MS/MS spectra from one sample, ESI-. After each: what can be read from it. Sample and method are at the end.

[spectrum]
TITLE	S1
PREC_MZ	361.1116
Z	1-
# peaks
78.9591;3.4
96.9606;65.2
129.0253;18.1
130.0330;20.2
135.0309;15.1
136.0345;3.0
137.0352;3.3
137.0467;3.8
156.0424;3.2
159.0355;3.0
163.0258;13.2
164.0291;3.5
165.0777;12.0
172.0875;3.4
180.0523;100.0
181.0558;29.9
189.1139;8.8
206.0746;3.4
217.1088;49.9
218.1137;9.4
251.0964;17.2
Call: Possibly a dimer of the ion at 180.0523. No formula scored well. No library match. Retention 230 s. Energy setting: 40.

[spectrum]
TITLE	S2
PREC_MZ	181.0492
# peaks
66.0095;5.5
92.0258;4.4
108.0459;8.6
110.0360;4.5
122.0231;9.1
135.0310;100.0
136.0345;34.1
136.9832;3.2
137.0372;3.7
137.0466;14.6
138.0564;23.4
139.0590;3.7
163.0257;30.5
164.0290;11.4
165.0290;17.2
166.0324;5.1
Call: No formula scored well. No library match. The spectrum may be mixed. Retention 230 s. Energy setting: 40.

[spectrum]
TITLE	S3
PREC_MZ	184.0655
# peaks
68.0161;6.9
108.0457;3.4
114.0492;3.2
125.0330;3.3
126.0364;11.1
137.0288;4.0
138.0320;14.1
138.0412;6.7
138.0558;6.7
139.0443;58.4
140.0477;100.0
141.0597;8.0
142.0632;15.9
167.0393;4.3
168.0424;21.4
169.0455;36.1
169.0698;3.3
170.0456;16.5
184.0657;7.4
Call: Neutral losses: CH3NO to 139.0443. No formula scored well. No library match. Retention 230 s. Energy setting: 40.

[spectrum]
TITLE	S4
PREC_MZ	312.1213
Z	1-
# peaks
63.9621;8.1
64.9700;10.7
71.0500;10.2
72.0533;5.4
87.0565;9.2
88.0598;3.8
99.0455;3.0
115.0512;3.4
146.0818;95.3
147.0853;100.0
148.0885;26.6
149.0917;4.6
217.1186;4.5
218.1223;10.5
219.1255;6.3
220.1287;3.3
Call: No formula scored well. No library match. Retention 233 s. Energy setting: 40.

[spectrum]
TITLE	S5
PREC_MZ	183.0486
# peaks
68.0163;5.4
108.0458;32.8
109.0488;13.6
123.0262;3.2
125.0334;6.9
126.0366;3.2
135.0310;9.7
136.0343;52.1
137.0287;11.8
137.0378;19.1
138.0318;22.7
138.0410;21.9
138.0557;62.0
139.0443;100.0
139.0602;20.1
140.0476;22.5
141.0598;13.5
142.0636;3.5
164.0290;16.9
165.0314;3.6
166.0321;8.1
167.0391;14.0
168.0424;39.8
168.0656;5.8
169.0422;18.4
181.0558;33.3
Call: No formula scored well. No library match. Retention 230 s. Energy setting: 40.

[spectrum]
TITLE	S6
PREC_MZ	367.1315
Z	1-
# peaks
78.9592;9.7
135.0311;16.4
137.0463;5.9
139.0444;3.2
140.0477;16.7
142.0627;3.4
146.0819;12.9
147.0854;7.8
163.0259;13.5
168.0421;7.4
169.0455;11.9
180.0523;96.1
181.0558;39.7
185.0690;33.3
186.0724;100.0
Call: No formula scored well. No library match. Retention 230 s. Energy setting: 40.

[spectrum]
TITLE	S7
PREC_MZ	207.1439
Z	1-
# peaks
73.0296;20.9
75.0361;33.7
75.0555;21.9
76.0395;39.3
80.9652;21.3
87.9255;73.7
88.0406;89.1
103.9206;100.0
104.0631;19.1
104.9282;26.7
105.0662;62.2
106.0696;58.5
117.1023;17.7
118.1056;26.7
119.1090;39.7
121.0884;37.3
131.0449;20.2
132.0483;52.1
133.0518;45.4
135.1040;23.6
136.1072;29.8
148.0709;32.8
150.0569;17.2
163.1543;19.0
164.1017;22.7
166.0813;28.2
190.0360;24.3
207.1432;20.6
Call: Neutral losses: C3H9N to 148.0709. No formula scored well. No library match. The spectrum may be mixed. Retention 233 s. Energy setting: 40.

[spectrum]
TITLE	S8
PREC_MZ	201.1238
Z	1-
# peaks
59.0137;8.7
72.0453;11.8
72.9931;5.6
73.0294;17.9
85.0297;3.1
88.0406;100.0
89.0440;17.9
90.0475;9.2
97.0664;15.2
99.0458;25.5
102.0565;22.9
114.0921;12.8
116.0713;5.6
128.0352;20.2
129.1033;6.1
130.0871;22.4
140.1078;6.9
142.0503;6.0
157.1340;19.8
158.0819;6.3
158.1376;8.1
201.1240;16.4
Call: Neutral losses: CO2 to 157.1340. No formula scored well. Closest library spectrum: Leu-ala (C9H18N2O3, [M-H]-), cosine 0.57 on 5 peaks; too weak to name it. Retention 233 s. Energy setting: 40.

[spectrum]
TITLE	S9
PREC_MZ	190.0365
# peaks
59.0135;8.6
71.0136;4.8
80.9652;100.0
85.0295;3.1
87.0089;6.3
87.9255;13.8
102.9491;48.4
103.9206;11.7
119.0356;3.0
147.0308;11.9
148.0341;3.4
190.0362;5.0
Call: Neutral losses: HNCO to 147.0308. No formula scored well. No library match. Retention 234 s. Energy setting: 40.

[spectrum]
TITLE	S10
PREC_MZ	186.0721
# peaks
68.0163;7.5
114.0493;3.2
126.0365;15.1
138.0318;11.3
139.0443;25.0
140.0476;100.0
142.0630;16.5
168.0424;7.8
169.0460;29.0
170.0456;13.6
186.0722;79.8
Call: Neutral losses: NH3 to 169.0460. No formula scored well. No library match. Retention 231 s. Energy setting: 40.

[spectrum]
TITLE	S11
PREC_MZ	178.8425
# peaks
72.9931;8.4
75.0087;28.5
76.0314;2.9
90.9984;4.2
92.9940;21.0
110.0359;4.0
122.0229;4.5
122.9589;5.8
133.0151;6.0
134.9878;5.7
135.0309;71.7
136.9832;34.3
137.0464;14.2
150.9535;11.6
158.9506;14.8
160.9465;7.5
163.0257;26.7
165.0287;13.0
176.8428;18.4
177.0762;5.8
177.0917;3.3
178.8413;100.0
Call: Reads as inorganic or metal-containing ion. A better scan would help confirm this. The spectrum may be mixed. Retention 234 s. Energy setting: 40.

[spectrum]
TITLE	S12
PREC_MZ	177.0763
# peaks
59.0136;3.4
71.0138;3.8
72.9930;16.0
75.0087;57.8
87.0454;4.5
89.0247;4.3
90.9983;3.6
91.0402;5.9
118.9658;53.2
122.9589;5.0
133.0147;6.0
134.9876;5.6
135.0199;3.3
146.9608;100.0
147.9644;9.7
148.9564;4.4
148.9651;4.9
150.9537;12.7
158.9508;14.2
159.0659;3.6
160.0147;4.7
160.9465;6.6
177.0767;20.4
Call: Composition C7H13O5-; not identified further. This ion alone may not settle the call. Some main peaks are unassigned, so the spectrum may be mixed. The spectrum may be mixed. Retention 234 s. Energy setting: 40.

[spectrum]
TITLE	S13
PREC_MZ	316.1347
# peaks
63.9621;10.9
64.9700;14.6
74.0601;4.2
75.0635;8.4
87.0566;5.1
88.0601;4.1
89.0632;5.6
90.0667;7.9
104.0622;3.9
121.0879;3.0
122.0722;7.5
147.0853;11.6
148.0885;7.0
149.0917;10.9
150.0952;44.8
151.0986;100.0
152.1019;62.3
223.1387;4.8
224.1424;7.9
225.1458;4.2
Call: No formula scored well. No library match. Retention 233 s. Energy setting: 40.

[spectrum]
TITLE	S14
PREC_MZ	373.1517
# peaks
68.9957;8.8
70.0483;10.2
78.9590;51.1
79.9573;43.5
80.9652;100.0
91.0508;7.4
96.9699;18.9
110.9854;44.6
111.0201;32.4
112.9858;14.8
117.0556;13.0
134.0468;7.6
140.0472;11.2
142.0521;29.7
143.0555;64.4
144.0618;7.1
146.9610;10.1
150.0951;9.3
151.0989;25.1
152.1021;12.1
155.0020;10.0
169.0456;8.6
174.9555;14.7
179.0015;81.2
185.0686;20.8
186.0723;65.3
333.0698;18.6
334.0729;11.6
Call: Possibly a dimer of the ion at 186.0723. No formula scored well. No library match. The spectrum may be mixed. Retention 231 s. Energy setting: 40.

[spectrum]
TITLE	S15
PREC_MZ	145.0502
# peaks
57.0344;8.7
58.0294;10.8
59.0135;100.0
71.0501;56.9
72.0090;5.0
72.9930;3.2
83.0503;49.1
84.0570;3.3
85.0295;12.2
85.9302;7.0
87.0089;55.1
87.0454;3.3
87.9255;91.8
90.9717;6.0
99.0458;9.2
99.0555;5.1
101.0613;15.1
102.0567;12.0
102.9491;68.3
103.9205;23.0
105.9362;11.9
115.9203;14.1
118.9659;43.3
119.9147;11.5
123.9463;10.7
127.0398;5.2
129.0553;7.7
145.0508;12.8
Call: Composition C6H9O4-; not identified further. Retention 233 s. Energy setting: 40.

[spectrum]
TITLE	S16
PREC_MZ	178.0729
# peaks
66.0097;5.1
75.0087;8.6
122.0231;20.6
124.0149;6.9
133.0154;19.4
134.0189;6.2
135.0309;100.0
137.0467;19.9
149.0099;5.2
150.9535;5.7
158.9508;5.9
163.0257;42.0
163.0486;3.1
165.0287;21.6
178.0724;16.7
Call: Neutral losses: C2H7N to 133.0154. No formula scored well. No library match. Retention 231 s. Energy setting: 40.

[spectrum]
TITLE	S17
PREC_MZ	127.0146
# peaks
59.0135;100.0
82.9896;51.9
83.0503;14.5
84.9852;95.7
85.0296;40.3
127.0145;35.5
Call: No formula scored well. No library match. The spectrum may be mixed. Retention 234 s. Energy setting: 40.

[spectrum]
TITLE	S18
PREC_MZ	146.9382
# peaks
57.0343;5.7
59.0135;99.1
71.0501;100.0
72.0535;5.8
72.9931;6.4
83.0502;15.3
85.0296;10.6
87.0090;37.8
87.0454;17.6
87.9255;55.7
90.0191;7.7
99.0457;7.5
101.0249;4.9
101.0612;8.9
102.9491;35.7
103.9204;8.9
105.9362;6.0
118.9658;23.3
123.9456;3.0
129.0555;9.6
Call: Neutral losses: CO2 to 102.9491. No formula scored well. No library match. The spectrum may be mixed. Retention 232 s. Energy setting: 40.

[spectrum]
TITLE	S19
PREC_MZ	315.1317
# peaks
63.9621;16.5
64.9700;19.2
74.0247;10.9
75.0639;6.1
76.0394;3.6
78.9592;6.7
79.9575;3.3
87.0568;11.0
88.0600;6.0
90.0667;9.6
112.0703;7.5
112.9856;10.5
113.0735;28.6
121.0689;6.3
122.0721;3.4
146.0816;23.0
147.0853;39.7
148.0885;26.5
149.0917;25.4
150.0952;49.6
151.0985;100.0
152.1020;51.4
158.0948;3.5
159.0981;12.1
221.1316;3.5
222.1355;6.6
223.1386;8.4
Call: No formula scored well. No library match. Retention 233 s. Energy setting: 40.

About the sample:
Organism or sample type: Caenorhabditis elegans
Treatment: heat shock
Fraction: 4-4.5 min
Method: negative mode
Sample: fractionation: fraction 4-4.5 min
Data set: Heatshock response of C. elegans using IROA (II)
Repository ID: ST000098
